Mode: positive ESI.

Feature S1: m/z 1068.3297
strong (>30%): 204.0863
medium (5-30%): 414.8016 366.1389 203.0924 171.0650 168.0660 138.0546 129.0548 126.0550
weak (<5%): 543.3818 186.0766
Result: Small ions: 168.0660 C8H10NO3+, 129.0548 C6H9O3+, 126.0550 C6H8NO2+. tR 102 s.

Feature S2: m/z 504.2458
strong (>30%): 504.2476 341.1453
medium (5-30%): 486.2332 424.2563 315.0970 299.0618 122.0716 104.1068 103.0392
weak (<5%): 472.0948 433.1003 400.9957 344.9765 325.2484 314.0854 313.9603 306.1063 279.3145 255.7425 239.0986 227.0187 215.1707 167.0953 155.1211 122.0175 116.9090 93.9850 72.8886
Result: Neutral losses: H2O to 486.2332. Small ions: 104.1068 C5H14NO+, 103.0392 C4H7O3+. tR 111 s.

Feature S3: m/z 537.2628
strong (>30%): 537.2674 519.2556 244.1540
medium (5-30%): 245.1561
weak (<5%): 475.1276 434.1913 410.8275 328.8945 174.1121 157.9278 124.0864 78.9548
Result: Unknown. tR 118 s.

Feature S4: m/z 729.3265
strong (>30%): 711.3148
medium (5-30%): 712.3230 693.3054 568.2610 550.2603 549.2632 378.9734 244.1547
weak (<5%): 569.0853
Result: Tentative formulas, best first: C30H53N2O18+ (score 0.18, explains 94%). Neutral losses: H2O to 711.3148, 2 H2O to 693.3054, C6H12O6 to 549.2632. tR 120 s.

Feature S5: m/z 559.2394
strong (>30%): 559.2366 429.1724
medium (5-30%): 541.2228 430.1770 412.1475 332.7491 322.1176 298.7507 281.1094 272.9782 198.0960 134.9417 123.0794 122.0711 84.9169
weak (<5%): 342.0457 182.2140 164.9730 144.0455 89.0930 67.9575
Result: Best ion formula, uncertain: C23H39N6O6S2+. tR 126 s.
Peak formulas, by exact mass: 559.2366 C23H39N6O6S2+ precursor | 541.2228 C23H37N6O5S2+ loss of H2O | 429.1724 C17H29N6O3S2+ | 412.1475 C17H26N5O3S2+ | 342.0457 C14H16NO5S2+ | 322.1176 C10H20N5O5S+ | 198.0960 C6H16NO6+ | 123.0794 C8H11O+ | 122.0711 C6H8N3+
Candidates for C23H38N6O6S2 [M+H]+, with the chance of each: CC(=C(CCO)SSCCNC(=O)CCNC(=O)C(O)C(C)(C)CO)N(C=O)Cc1cnc(C)nc1N (in silico): 0.14 | other: 0.86

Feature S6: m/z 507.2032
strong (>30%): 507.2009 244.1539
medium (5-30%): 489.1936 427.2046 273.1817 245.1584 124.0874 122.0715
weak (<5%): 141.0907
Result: Tentative formulas, best first: C25H32N4NaO4S+ (score 0.09, explains 85%). tR 127 s.

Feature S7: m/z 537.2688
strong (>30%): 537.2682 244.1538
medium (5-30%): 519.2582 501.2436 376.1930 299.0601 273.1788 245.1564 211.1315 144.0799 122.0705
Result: Neutral losses: H2O to 519.2582. Small ions: 144.0799 C10H10N+, 122.0705 C6H8N3+. tR 140 s.

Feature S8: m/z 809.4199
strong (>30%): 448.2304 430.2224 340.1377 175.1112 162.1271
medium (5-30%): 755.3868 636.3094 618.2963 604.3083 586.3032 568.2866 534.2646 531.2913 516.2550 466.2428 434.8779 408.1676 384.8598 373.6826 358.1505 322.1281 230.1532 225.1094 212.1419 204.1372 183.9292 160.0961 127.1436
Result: Best ion formula, uncertain: C44H61N2O12+. A better scan would help confirm this. tR 147 s.
Peak formulas, by exact mass: 755.3868 C44H55N2O9+ loss of 3 H2O | 604.3083 C32H46NO10+ | 534.2646 C25H42O12+• | 531.2913 C25H43N2O10+ | 516.2550 C25H40O11+• | 466.2428 C24H36NO8+ | 448.2304 C24H34NO7+ | 430.2224 C24H32NO6+ | 358.1505 C16H24NO8+ | 340.1377 C16H22NO7+ | 322.1281 C16H20NO6+ | 230.1532 C15H20NO+ | 212.1419 C15H18N+ | 204.1372 C13H18NO+ | 175.1112 C12H15O+ | 162.1271 C11H16N+ | 160.0961 C7H14NO3+

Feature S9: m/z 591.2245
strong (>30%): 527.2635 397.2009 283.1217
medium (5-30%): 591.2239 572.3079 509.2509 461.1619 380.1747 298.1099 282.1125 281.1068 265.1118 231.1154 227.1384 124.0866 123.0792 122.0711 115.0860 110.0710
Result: Small ions: 124.0866 C6H10N3+, 122.0711 C6H8N3+, 115.0860 C5H11N2O+, 110.0710 C5H8N3+. tR 149 s.

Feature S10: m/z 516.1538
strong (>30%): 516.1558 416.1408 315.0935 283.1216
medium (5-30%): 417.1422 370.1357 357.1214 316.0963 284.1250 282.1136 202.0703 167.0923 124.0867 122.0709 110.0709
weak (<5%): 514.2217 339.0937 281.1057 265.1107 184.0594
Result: Small ions: 124.0867 C6H10N3+, 122.0709 C6H8N3+, 110.0709 C5H8N3+. tR 155 s.

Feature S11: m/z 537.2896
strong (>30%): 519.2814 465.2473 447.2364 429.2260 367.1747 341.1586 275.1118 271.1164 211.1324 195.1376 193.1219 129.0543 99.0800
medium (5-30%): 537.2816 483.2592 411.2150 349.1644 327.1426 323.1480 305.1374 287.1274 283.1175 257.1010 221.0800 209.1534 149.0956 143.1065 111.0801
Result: Small ions: 143.1065 C8H15O2+, 129.0543 C6H9O3+. tR 158 s.

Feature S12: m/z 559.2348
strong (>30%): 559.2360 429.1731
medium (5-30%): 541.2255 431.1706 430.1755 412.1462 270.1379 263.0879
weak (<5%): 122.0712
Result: Best ion formula, uncertain: C23H39N6O6S2+. tR 160 s.
Peak formulas, by exact mass: 559.2360 C23H39N6O6S2+ precursor | 541.2255 C23H37N6O5S2+ loss of H2O | 431.1706 C16H27N6O6S+ | 429.1731 C17H29N6O3S2+ | 412.1462 C17H26N5O3S2+ | 122.0712 C6H8N3+
Candidates for C23H38N6O6S2 [M+H]+, with the chance of each: CC(=C(CCO)SSCCNC(=O)CCNC(=O)C(O)C(C)(C)CO)N(C=O)Cc1cnc(C)nc1N (in silico): 0.14 | other: 0.86

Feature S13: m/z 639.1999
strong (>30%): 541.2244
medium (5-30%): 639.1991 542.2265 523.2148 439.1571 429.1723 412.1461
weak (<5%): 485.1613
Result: Tentative formulas, best first: C21H40N2O18P+ (score 0.12, explains 95%). Neutral losses: H3PO4 to 541.2244. tR 160 s.

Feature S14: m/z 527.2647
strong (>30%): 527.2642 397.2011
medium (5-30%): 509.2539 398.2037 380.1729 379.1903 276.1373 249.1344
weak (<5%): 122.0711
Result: Neutral losses: H2O to 509.2539. tR 162 s.

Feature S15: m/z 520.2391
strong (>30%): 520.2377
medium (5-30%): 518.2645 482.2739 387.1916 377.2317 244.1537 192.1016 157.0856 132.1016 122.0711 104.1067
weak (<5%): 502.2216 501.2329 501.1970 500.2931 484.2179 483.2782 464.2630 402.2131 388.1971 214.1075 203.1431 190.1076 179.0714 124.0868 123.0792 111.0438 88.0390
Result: Neutral losses: 2 H2O to 484.2179. Small ions: 157.0856 C8H13O3+, 132.1016 C6H14NO2+, 122.0711 C6H8N3+, 104.1067 C5H14NO+, 88.0390 C3H6NO2+. tR 162 s.

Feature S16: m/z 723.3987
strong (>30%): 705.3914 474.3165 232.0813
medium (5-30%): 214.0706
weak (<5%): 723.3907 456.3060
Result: Tentative formulas, best first: C44H55N2O7+ (score 0.25, explains 80%). tR 165 s.

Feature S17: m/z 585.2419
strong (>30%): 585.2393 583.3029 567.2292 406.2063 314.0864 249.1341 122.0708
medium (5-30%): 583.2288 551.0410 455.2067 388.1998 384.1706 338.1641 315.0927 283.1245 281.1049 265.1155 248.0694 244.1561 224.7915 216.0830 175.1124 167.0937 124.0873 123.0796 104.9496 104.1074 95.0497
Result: Neutral losses: H2O to 567.2292. Small ions: 122.0708 C6H8N3+, 104.1074 C5H14NO+, 95.0497 C6H7O+. tR 165 s.

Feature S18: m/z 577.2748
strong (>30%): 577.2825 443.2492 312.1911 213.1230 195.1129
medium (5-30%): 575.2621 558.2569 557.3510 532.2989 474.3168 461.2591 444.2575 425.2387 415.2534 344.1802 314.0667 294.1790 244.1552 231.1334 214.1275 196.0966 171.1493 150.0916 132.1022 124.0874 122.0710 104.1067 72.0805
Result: Small ions: 171.1493 C9H19N2O+, 150.0916 C9H12NO+, 132.1022 C6H14NO2+, 122.0710 C6H8N3+, 104.1067 C5H14NO+, 72.0805 C4H10N+. tR 167 s.

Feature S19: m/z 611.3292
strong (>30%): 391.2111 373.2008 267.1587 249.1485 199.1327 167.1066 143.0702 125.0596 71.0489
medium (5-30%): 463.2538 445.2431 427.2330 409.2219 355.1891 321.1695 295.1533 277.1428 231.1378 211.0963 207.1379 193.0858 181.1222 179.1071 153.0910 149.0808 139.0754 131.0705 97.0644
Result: Small ions: 143.0702 C7H11O3+, 131.0705 C6H11O3+, 125.0596 C7H9O2+. tR 170 s.

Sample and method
Organism or sample type: Ostreopsis
MS platform: LTQ Orbitrap Elite
Method: HCD 25 fragmentation
Extract: PPL solid phase extraction at pH 8
Material: culture supernatant
Title: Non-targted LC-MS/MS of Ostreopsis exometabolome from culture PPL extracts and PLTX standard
